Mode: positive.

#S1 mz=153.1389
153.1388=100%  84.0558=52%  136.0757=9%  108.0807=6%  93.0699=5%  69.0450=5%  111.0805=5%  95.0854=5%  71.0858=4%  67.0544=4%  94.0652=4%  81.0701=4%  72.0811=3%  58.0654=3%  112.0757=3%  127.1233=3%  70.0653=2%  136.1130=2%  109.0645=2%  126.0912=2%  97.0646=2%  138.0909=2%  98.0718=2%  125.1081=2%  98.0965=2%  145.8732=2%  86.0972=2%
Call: Best ion formula, uncertain: C9H17N2+. This scan alone may not settle the call. tR 122 s.

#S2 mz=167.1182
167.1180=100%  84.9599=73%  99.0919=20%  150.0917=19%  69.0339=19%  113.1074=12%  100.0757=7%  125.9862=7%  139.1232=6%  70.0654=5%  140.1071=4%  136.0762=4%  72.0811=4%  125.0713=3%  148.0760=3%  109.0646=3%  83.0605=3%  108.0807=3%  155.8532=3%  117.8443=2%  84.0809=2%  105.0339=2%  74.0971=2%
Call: Best ion formula, uncertain: C9H15N2O+. This scan alone may not settle the call. tR 124 s.

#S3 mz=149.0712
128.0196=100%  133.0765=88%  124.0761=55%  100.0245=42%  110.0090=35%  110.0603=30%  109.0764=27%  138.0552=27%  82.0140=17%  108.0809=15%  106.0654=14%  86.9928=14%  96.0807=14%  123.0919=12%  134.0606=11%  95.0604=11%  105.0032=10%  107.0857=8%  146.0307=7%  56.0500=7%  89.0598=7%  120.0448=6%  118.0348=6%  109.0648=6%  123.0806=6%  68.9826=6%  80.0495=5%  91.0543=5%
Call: Ion formula C8H9N2O+; adduct and structure open. This scan alone may not settle the call. Much of the strong signal is not assigned to this ion. tR 123 s.

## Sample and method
Organism or sample type: Homo sapiens
Instrument: Q Exactive
This injection: method: C18 LC-MS/MS positive mode DDA, Q Exactive; material: tooth crown (enamel and dentin); treatment: hydrogen peroxide bleaching
Dataset: phase 3 300 human teeth samples
Keywords: teeth, Specialized metabolites, Bleaching
